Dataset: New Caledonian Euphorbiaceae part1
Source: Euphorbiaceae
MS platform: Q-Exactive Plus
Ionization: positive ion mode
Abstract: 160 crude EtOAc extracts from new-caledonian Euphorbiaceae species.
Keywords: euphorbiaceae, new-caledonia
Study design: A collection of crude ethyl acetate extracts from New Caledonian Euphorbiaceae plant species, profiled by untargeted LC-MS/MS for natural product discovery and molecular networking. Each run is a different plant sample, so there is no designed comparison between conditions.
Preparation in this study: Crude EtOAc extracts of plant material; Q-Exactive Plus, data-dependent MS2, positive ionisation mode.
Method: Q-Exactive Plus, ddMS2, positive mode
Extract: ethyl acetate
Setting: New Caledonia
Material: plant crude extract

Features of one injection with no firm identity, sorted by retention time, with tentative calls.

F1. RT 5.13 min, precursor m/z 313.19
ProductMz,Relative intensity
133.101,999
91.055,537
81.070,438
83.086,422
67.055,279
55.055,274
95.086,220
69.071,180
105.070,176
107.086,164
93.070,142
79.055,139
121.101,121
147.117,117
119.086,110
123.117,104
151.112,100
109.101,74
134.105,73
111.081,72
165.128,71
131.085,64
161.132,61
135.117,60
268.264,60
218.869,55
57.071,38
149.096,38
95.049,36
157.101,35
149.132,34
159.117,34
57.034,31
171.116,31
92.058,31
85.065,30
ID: Small ions: 91.055 C7H7+, 83.086 C6H11+, 81.070 C6H9+, 67.055 C5H7+, 55.055 C4H7+.

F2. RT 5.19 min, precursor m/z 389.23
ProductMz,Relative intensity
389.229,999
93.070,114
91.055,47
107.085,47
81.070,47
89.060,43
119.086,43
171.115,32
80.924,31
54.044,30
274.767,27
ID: Small ions: 107.085 C8H11+, 93.070 C7H9+, 91.055 C7H7+, 89.060 C4H9O2+, 81.070 C6H9+.

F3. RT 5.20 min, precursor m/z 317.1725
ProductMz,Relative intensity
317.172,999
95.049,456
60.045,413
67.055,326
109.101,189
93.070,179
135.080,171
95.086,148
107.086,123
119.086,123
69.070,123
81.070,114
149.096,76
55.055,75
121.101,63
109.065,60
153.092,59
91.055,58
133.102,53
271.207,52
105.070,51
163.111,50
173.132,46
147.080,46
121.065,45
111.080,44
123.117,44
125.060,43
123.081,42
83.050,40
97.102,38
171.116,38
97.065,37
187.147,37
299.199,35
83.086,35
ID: Small ions: 109.101 C8H13+, 95.049 C6H7O+, 93.070 C7H9+, 67.055 C5H7+, 60.045 C2H6NO+.

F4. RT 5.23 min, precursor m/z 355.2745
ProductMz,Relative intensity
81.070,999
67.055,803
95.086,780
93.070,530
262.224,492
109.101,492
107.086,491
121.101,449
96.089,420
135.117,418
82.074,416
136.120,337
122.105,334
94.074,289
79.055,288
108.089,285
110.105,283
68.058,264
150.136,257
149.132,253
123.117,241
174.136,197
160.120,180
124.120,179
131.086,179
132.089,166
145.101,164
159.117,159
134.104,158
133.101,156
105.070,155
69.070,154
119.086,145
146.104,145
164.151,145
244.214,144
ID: Small ions: 109.101 C8H13+, 95.086 C7H11+, 93.070 C7H9+, 81.070 C6H9+, 67.055 C5H7+.

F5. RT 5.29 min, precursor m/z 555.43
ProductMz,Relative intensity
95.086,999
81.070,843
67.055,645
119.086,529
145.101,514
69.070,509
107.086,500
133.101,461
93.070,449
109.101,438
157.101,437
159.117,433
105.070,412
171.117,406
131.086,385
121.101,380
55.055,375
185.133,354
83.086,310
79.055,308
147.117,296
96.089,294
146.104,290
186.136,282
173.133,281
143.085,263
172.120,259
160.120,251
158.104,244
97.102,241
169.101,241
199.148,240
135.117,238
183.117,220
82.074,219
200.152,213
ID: Small ions: 119.086 C9H11+, 95.086 C7H11+, 81.070 C6H9+, 69.070 C5H9+, 67.055 C5H7+.

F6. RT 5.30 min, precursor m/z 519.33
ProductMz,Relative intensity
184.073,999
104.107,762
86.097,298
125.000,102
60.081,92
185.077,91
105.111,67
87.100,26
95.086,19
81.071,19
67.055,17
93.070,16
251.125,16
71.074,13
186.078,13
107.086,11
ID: Small ions: 104.107 C5H14NO+, 86.097 C5H12N+, 60.081 C3H10N+.

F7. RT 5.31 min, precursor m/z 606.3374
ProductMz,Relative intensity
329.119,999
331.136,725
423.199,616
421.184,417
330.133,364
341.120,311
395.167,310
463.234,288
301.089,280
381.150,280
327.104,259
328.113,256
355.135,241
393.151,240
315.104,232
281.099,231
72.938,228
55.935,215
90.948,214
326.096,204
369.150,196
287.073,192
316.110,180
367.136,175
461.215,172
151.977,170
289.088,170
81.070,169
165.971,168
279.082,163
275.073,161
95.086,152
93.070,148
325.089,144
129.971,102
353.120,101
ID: Small ions: 95.086 C7H11+, 93.070 C7H9+, 81.070 C6H9+.

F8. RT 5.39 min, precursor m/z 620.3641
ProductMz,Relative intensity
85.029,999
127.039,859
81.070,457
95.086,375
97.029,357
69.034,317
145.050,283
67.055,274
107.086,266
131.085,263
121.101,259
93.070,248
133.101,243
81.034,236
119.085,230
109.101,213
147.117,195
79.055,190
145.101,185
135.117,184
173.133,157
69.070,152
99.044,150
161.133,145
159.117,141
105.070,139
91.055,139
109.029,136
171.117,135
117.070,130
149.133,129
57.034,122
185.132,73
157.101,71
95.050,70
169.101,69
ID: Small ions: 127.039 C6H7O3+, 97.029 C5H5O2+, 95.086 C7H11+, 85.029 C4H5O2+, 81.070 C6H9+.

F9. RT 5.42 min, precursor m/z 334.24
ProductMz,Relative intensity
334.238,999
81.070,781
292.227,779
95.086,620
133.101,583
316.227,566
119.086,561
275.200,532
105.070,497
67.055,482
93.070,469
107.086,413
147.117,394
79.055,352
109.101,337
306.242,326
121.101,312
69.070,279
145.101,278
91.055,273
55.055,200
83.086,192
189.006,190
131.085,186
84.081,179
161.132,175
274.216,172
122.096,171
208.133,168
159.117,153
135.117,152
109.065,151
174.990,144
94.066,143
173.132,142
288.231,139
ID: Small ions: 119.086 C9H11+, 105.070 C8H9+, 95.086 C7H11+, 81.070 C6H9+, 67.055 C5H7+.

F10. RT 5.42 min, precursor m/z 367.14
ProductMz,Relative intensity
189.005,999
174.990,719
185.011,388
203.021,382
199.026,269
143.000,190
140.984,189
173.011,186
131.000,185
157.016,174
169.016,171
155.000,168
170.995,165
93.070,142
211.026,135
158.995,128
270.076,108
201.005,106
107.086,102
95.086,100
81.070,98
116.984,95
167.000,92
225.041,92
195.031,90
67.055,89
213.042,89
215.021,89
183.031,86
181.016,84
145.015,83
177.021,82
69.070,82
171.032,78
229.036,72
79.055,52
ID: Small ions: 107.086 C8H11+, 95.086 C7H11+, 93.070 C7H9+, 81.070 C6H9+, 67.055 C5H7+.

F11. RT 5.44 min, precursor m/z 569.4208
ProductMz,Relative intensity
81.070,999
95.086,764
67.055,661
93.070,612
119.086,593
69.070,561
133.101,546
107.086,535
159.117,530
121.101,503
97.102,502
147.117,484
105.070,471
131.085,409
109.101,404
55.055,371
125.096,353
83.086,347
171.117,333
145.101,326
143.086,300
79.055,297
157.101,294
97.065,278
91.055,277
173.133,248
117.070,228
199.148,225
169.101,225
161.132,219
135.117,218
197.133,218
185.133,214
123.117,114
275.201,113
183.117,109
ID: Small ions: 119.086 C9H11+, 95.086 C7H11+, 93.070 C7H9+, 81.070 C6H9+, 67.055 C5H7+.

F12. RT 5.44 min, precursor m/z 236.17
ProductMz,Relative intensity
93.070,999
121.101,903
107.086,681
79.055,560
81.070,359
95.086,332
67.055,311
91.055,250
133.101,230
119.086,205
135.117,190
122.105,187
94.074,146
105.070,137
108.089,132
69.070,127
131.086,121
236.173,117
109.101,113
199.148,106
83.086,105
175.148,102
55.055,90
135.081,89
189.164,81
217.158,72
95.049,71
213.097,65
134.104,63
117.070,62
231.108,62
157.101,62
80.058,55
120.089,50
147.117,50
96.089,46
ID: Unassigned.

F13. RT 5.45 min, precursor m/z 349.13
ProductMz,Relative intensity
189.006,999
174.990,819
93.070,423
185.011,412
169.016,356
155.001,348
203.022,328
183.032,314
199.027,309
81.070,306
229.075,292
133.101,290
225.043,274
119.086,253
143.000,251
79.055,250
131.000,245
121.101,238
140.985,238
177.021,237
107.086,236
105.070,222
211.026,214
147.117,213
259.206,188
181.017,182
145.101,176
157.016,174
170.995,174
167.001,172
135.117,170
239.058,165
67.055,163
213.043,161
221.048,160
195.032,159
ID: Small ions: 119.086 C9H11+, 107.086 C8H11+, 93.070 C7H9+, 81.070 C6H9+, 79.055 C6H7+.

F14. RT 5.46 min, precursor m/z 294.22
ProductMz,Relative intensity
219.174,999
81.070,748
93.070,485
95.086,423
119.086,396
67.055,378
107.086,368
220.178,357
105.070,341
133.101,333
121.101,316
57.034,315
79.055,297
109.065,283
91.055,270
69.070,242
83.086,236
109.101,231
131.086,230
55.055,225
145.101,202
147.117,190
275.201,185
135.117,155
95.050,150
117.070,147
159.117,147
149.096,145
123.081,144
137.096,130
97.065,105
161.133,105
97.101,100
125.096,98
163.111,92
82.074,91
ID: Small ions: 119.086 C9H11+, 95.086 C7H11+, 93.070 C7H9+, 81.070 C6H9+, 67.055 C5H7+.

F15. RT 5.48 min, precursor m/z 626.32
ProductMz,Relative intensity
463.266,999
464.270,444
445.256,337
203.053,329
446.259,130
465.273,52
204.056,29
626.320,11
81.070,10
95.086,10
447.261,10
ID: Likely formula C30H50O12 ([M+Na]+, ion C30H50NaO12+). What was isolated is the M+1 isotope of that ion. (p = 0.71)

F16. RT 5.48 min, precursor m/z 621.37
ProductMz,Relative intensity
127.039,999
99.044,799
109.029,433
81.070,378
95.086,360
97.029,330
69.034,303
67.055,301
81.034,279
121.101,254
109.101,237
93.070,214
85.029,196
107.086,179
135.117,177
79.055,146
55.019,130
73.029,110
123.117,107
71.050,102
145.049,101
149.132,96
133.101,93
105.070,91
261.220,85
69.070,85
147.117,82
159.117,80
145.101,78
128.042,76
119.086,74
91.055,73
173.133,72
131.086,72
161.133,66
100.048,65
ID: Ion formula probably C30H54NO12+. What was isolated is the M+1 isotope of that ion. (p = 0.73)
